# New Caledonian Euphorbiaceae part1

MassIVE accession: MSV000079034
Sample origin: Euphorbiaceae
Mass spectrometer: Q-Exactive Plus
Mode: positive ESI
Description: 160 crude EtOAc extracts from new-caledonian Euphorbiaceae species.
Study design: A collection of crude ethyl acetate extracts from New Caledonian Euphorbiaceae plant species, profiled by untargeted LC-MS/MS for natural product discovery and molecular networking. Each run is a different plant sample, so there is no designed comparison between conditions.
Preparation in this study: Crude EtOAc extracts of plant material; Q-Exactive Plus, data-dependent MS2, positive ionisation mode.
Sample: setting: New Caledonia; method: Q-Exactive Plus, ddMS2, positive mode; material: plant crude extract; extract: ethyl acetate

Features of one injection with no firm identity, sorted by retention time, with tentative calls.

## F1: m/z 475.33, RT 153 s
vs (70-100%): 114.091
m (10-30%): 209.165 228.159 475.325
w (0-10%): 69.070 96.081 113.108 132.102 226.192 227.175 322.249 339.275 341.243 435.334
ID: Small ions: 114.091 C6H12NO+, 96.081 C6H10N+.

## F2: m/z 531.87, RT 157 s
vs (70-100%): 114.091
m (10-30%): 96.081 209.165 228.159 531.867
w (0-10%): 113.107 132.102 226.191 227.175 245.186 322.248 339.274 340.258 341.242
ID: Small ions: 114.091 C6H12NO+, 96.081 C6H10N+.

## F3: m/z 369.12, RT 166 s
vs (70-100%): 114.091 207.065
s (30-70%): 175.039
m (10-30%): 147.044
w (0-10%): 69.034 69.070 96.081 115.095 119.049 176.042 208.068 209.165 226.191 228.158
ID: Small ions: 114.091 C6H12NO+, 96.081 C6H10N+, 69.070 C5H9+, 69.034 C4H5O+.

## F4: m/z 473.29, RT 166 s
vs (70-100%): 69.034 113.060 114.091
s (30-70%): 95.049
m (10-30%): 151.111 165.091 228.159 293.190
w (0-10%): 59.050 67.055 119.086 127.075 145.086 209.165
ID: Small ions: 127.075 C7H11O2+, 119.086 C9H11+, 114.091 C6H12NO+, 113.060 C6H9O2+, 95.049 C6H7O+, 69.034 C4H5O+, 67.055 C5H7+, 59.050 C3H7O+.

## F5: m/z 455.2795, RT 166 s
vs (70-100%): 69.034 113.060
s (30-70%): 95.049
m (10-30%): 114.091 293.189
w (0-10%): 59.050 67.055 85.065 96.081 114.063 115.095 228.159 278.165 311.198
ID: Small ions: 114.091 C6H12NO+, 113.060 C6H9O2+, 95.049 C6H7O+, 69.034 C4H5O+, 67.055 C5H7+.

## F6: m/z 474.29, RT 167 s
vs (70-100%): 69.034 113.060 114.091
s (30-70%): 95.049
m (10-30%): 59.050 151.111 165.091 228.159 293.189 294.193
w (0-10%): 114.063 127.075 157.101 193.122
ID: Small ions: 157.101 C12H13+, 127.075 C7H11O2+, 114.091 C6H12NO+, 113.060 C6H9O2+, 95.049 C6H7O+, 69.034 C4H5O+, 59.050 C3H7O+.

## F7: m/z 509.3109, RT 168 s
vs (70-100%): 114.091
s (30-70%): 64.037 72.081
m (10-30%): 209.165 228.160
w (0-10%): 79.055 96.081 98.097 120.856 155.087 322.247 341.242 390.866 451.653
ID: Small ions: 114.091 C6H12NO+, 96.081 C6H10N+, 72.081 C4H10N+.

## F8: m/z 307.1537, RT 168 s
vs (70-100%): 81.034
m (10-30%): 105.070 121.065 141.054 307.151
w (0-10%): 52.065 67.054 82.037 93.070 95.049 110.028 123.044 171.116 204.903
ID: Small ions: 141.054 C7H9O3+, 121.065 C8H9O+, 105.070 C8H9+, 93.070 C7H9+, 81.034 C5H5O+.

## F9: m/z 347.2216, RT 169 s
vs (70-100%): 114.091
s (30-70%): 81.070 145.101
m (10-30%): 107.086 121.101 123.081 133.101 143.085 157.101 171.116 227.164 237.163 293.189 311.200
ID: Small ions: 157.101 C12H13+, 123.081 C8H11O+, 114.091 C6H12NO+, 107.086 C8H11+, 81.070 C6H9+.

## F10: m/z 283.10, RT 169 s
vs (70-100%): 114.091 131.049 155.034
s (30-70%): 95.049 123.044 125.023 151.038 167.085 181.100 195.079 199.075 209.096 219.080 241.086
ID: Small ions: 123.044 C7H7O2+, 95.049 C6H7O+.

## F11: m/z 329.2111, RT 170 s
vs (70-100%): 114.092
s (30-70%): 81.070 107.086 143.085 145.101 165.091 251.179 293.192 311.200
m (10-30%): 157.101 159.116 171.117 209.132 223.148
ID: Small ions: 171.117 C13H15+, 157.101 C12H13+, 143.085 C11H11+, 114.092 C6H12NO+, 107.086 C8H11+, 81.070 C6H9+.

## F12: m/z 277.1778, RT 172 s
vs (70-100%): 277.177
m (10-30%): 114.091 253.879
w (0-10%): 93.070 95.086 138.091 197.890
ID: Small ions: 114.091 C6H12NO+, 95.086 C7H11+, 93.070 C7H9+.

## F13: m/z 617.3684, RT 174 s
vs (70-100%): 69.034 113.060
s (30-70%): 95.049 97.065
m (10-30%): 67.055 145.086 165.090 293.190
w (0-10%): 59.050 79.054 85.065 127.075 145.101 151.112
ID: Small ions: 113.060 C6H9O2+, 97.065 C6H9O+, 95.049 C6H7O+, 85.065 C5H9O+, 79.054 C6H7+, 69.034 C4H5O+, 67.055 C5H7+, 59.050 C3H7O+.

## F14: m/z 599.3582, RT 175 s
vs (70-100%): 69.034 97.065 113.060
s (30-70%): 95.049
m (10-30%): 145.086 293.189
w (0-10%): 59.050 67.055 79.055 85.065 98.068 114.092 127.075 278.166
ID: Small ions: 127.075 C7H11O2+, 114.092 C6H12NO+, 113.060 C6H9O2+, 97.065 C6H9O+, 95.049 C6H7O+, 79.055 C6H7+, 69.034 C4H5O+, 67.055 C5H7+.

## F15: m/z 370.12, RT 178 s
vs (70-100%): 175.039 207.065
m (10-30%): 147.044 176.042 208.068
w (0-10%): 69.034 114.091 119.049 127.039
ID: Ion formula probably C17H21O9+. What was isolated is the M+1 isotope of that ion.

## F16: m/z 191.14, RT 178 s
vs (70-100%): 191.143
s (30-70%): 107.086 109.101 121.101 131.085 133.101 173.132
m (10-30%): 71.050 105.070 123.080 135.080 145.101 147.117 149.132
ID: Small ions: 149.132 C11H17+, 131.085 C10H11+, 109.101 C8H13+, 71.050 C4H7O+.

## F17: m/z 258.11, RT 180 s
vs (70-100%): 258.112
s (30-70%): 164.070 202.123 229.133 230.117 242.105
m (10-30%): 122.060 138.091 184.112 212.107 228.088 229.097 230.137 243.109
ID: Small ions: 138.091 C8H12NO+, 122.060 C7H8NO+.

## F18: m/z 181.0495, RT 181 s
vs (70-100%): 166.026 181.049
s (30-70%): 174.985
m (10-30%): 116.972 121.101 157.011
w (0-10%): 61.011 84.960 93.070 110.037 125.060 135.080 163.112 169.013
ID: Small ions: 93.070 C7H9+.

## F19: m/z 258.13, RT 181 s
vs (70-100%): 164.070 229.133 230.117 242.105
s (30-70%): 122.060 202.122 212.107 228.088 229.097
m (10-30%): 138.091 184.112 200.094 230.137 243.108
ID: Unknown.

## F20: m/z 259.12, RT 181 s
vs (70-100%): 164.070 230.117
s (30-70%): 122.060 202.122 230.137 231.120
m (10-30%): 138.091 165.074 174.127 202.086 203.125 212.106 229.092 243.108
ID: Small ions: 138.091 C8H12NO+, 122.060 C7H8NO+.

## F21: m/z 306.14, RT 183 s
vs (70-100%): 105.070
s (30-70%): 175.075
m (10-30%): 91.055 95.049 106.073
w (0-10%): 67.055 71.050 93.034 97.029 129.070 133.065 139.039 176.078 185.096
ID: Small ions: 105.070 C8H9+, 97.029 C5H5O2+, 95.049 C6H7O+, 91.055 C7H7+, 67.055 C5H7+.

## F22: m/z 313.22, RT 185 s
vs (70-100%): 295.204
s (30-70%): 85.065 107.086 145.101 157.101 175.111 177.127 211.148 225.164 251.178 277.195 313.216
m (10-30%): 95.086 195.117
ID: Small ions: 107.086 C8H11+, 95.086 C7H11+, 85.065 C5H9O+.

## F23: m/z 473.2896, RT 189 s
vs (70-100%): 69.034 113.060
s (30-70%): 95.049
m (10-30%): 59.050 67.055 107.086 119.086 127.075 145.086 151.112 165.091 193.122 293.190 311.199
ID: Small ions: 151.112 C10H15O+, 127.075 C7H11O2+, 119.086 C9H11+, 113.060 C6H9O2+, 107.086 C8H11+, 95.049 C6H7O+, 69.034 C4H5O+, 67.055 C5H7+, 59.050 C3H7O+.

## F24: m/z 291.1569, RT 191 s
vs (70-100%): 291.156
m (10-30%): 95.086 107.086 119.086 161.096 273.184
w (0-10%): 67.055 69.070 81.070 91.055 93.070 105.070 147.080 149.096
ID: Small ions: 119.086 C9H11+, 107.086 C8H11+, 105.070 C8H9+, 95.086 C7H11+, 93.070 C7H9+, 91.055 C7H7+, 81.070 C6H9+, 69.070 C5H9+, 67.055 C5H7+.

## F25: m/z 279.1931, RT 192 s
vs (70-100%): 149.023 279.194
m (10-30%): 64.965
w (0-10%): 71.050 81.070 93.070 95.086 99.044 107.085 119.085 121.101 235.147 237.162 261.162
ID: Small ions: 99.044 C5H7O2+, 95.086 C7H11+, 81.070 C6H9+, 71.050 C4H7O+.

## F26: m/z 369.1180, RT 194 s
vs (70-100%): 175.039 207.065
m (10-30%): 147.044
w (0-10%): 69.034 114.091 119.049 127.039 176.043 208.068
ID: Small ions: 69.034 C4H5O+. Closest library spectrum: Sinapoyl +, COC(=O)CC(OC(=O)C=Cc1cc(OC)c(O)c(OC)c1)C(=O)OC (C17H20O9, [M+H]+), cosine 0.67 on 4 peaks; too weak to name it.

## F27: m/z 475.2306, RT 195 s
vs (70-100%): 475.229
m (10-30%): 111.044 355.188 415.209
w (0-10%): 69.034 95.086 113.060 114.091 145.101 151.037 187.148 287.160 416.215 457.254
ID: Small ions: 114.091 C6H12NO+, 113.060 C6H9O2+, 111.044 C6H7O2+, 95.086 C7H11+, 69.034 C4H5O+.

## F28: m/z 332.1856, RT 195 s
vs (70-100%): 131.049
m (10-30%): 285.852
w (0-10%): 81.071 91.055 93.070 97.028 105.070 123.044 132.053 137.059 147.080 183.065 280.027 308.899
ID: Small ions: 105.070 C8H9+.

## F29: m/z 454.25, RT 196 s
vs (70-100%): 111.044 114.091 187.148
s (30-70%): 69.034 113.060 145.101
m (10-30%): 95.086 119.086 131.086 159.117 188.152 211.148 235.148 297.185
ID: Ion C24H37O8+, likely [M+H]+ of C24H36O8; structure open. What was isolated is the M+1 isotope of that ion.
